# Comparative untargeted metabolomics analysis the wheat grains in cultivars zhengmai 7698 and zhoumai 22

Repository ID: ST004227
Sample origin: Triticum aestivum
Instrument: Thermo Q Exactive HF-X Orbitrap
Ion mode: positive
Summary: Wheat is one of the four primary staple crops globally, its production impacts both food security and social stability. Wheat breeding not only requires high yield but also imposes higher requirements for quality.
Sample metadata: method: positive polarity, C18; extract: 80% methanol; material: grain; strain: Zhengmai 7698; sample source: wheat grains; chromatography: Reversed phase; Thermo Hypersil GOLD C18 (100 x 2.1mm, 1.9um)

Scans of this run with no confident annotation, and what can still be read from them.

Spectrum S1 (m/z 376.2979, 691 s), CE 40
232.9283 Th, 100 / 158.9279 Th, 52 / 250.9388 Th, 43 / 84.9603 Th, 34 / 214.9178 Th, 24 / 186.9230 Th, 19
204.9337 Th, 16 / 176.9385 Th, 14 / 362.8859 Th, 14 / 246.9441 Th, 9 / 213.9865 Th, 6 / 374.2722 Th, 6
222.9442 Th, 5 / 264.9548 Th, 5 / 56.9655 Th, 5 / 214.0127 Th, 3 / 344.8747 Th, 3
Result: Ion formula C22H43KNO+; adduct and structure open. This ion alone may not settle the call. Much of the strong signal is not assigned to this ion.

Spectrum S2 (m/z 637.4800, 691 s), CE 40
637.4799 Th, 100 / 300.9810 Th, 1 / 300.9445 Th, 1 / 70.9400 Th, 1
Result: Best ion formula, uncertain: C39H66NaO5+. This ion alone may not settle the call.

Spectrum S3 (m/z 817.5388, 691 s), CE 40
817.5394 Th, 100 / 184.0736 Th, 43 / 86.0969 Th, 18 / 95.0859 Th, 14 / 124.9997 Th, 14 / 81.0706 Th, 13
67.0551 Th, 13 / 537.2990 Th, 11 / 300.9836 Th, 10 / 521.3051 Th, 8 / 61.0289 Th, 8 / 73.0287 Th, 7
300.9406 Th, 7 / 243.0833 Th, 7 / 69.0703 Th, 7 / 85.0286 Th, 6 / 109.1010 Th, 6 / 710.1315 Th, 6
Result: By mass alone: 109.1010 C8H13+, 95.0859 C7H11+, 86.0969 C5H12N+, 85.0286 C4H5O2+, 81.0706 C6H9+, 73.0287 C3H5O2+, 69.0703 C5H9+, 67.0551 C5H7+, 61.0289 C2H5O2+.

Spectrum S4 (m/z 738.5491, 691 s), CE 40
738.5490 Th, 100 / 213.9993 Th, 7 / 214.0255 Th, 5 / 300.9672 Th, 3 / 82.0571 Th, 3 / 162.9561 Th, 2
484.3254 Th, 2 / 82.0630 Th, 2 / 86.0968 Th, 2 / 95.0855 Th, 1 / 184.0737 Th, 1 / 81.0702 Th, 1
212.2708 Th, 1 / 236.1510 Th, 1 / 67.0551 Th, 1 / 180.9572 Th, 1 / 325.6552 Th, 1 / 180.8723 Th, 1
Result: Best ion formula, uncertain: C40H77NNaO9+. A better scan would help confirm this.

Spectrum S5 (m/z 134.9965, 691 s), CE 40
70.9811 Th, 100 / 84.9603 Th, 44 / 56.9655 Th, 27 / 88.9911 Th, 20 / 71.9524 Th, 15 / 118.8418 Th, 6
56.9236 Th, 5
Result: Likely inorganic or metal-containing ion.

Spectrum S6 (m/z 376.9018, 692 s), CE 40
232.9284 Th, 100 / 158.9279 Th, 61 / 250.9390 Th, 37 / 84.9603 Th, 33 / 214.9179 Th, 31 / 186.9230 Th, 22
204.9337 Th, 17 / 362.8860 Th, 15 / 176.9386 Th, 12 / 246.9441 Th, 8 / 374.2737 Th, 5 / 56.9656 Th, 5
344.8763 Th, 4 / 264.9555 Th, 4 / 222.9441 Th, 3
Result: Likely inorganic or metal-containing ion. The spectrum may be mixed.

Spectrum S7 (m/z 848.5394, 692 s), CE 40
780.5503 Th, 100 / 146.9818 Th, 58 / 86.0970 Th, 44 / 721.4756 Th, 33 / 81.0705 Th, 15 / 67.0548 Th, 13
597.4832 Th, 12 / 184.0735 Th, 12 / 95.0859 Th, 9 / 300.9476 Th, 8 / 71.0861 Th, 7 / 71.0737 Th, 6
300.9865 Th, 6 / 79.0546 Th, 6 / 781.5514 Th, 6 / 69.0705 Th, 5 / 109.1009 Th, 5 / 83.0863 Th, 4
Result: By mass alone: 109.1009 C8H13+, 95.0859 C7H11+, 86.0970 C5H12N+, 81.0705 C6H9+, 79.0546 C6H7+, 71.0861 C5H11+, 69.0705 C5H9+, 67.0548 C5H7+.

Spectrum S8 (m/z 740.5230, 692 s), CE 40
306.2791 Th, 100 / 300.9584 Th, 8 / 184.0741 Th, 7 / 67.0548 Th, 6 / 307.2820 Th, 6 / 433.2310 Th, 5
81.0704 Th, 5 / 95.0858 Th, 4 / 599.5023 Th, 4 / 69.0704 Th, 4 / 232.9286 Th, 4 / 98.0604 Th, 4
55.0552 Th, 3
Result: [M+H]+ of C41H74NO8P; a weak lead is LNAPE 18:2/N-18:2, CCCCCC=CCC=CCCCCCCCC(=O)NCCOP(=O)(O)OCC(O)COC(=O)CCCCCCCC=CCC=CCCCCC or something close to it. Likely class: Glycerophospholipids.
Peaks: 599.5023: C39H67O4+; 306.2791: C20H36NO+; 184.0741: C5H15NO4P+; 95.0858: C7H11+; 81.0704: C6H9+; 67.0548: C5H7+
Chance of each structure for C41H74NO8P [M+H]+: LNAPE 18:2/N-18:2, CCCCCC=CCC=CCCCCCCCC(=O)NCCOP(=O)(O)OCC(O)COC(=O)CCCCCCCC=CCC=CCCCCC, p=0.59; not listed, p=0.41

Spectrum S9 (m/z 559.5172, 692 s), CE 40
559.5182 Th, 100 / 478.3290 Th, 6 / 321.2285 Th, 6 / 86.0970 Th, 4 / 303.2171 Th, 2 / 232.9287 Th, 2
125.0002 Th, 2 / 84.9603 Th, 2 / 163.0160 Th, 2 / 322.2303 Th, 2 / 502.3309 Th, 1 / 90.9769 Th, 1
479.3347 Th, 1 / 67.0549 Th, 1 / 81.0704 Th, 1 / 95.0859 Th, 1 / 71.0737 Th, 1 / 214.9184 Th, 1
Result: Likely inorganic or metal-containing ion. A better scan would help confirm this.

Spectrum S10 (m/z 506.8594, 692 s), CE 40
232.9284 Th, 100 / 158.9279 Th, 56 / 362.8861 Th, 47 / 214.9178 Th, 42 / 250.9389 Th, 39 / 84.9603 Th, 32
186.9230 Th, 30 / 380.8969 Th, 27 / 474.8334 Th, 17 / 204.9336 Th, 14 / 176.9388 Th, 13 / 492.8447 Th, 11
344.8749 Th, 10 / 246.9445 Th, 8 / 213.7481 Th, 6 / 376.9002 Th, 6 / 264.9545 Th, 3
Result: Likely inorganic or metal-containing ion.

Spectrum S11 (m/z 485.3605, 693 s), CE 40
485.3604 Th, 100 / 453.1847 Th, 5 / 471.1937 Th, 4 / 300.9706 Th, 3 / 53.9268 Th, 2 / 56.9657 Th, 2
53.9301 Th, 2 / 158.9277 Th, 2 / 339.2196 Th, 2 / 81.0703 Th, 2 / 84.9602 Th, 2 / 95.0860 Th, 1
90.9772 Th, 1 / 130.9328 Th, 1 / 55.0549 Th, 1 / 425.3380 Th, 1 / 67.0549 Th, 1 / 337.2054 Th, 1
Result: By mass alone: 95.0860 C7H11+, 81.0703 C6H9+, 67.0549 C5H7+, 55.0549 C4H7+.

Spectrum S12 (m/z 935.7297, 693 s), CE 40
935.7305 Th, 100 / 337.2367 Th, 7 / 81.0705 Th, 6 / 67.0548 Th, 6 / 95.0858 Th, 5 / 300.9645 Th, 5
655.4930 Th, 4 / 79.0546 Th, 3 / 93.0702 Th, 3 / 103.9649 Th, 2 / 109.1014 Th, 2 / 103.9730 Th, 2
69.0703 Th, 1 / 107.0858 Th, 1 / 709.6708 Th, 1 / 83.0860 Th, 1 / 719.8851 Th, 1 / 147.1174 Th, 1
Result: Best ion formula, uncertain: C57H100NaO8+.
Peaks: 935.7305: C57H100NaO8+ (precursor); 709.6708: C45H89O5+; 147.1174: C11H15+; 109.1014: C8H13+; 107.0858: C8H11+; 95.0858: C7H11+; 93.0702: C7H9+; 83.0860: C6H11+; 81.0705: C6H9+; 79.0546: C6H7+; 69.0703: C5H9+; 67.0548: C5H7+

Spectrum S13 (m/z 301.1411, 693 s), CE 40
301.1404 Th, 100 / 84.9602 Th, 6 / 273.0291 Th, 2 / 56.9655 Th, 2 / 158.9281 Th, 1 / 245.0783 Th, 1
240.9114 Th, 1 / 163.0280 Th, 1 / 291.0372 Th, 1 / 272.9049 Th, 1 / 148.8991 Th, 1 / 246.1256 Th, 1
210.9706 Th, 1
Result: Best ion formula, uncertain: C16H22NaO4+. A better scan would help confirm this.

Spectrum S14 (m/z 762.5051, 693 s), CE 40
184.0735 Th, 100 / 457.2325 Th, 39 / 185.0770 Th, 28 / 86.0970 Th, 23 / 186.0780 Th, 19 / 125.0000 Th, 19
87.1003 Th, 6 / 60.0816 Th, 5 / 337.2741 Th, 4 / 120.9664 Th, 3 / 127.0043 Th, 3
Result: Best ion formula, uncertain: C41H74NNaO8P+.
Peaks: 457.2325: C21H39NaO7P+; 86.0970: C5H12N+; 60.0816: C3H10N+

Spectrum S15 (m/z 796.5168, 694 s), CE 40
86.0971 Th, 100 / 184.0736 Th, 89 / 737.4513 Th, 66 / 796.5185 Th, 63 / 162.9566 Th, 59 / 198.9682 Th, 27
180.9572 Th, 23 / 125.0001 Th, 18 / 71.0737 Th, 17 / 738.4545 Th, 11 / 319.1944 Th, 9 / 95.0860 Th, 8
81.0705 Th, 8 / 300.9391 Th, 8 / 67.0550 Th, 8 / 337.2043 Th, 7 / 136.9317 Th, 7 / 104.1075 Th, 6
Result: By mass alone: 104.1075 C5H14NO+, 95.0860 C7H11+, 86.0971 C5H12N+, 81.0705 C6H9+, 67.0550 C5H7+.

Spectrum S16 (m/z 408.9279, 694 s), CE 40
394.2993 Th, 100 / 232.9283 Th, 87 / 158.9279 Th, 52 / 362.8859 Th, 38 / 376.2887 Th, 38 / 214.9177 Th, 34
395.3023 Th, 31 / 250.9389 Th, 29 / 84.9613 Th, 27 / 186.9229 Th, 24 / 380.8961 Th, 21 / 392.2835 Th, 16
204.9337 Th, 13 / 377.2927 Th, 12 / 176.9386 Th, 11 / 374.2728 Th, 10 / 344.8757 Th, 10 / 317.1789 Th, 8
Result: Likely inorganic or metal-containing ion. A better scan would help confirm this. The spectrum may be mixed.

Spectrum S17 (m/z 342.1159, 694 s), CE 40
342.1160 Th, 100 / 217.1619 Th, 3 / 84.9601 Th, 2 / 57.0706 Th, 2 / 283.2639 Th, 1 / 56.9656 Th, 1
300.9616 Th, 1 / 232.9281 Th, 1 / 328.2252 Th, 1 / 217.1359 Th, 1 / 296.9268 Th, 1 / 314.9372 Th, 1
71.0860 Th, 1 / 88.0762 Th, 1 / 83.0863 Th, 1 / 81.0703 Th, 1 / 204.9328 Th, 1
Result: By mass alone: 88.0762 C4H10NO+, 83.0863 C6H11+, 81.0703 C6H9+, 71.0860 C5H11+, 57.0706 C4H9+.

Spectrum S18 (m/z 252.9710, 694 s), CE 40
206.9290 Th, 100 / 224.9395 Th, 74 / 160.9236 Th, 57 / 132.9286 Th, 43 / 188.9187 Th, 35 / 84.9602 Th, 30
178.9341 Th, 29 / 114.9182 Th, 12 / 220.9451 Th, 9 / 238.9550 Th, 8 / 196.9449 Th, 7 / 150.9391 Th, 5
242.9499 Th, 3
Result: Likely inorganic or metal-containing ion.

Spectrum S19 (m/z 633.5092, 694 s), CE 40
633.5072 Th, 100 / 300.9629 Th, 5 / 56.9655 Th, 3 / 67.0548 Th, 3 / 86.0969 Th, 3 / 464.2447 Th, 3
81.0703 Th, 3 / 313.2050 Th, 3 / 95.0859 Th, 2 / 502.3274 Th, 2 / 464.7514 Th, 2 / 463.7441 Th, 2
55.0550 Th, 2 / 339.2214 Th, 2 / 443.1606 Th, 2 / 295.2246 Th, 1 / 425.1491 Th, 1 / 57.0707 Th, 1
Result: By mass alone: 95.0859 C7H11+, 86.0969 C5H12N+, 81.0703 C6H9+, 67.0548 C5H7+, 57.0707 C4H9+, 55.0550 C4H7+. Possible markers: 86.0969 (leucine or isoleucine immonium).

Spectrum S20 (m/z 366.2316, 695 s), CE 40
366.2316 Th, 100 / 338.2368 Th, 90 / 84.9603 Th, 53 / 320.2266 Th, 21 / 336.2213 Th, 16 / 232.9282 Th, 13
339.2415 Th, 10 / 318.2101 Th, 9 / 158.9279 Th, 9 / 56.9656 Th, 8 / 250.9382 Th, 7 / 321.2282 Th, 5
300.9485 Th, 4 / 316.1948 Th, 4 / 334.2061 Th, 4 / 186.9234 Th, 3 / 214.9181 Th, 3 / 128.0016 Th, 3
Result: Losses from the precursor: CO to 338.2368, CH2O to 336.2213, CH2O2 to 320.2266.

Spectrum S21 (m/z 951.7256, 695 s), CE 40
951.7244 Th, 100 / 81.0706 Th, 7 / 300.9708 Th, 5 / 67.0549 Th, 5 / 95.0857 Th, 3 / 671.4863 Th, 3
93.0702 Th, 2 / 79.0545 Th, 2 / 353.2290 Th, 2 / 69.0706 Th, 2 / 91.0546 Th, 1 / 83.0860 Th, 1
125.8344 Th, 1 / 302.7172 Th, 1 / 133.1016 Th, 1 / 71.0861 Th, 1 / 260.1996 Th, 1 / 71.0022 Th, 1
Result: Best ion formula, uncertain: C57H100NaO9+.
Peaks: 951.7244: C57H100NaO9+ (precursor); 671.4863: C39H68NaO7+; 133.1016: C10H13+; 95.0857: C7H11+; 93.0702: C7H9+; 91.0546: C7H7+; 83.0860: C6H11+; 81.0706: C6H9+; 79.0545: C6H7+; 71.0861: C5H11+; 69.0706: C5H9+; 67.0549: C5H7+

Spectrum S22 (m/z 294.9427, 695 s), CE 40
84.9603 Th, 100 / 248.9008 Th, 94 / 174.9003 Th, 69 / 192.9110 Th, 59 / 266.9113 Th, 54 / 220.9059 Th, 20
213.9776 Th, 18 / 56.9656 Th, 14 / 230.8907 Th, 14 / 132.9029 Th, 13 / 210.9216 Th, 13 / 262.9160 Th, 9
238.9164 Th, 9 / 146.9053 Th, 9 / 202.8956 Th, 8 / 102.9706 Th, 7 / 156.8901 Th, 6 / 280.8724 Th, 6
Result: Likely inorganic or metal-containing ion.

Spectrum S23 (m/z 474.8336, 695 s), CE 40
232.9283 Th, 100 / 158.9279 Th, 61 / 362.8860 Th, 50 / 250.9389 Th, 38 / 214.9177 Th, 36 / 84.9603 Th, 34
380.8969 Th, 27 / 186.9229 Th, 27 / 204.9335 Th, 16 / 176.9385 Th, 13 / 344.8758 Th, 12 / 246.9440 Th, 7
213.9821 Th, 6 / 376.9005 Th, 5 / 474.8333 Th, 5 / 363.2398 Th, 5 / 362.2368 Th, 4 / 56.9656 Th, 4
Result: Likely inorganic or metal-containing ion.

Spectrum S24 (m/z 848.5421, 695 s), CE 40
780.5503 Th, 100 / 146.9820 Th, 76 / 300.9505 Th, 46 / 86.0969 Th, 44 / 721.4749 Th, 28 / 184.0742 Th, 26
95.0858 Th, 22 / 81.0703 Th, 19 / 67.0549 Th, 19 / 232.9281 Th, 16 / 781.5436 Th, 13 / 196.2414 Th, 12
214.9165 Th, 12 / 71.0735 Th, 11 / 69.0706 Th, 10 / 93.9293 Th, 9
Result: By mass alone: 95.0858 C7H11+, 86.0969 C5H12N+, 81.0703 C6H9+, 69.0706 C5H9+, 67.0549 C5H7+.

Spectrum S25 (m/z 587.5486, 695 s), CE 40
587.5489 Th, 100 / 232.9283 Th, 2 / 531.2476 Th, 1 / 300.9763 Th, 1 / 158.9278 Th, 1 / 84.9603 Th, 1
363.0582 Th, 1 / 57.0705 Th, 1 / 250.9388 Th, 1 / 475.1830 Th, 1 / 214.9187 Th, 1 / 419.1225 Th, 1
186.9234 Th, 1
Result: Ion formula C36H72N2NaO2+; adduct and structure open. This ion alone may not settle the call.
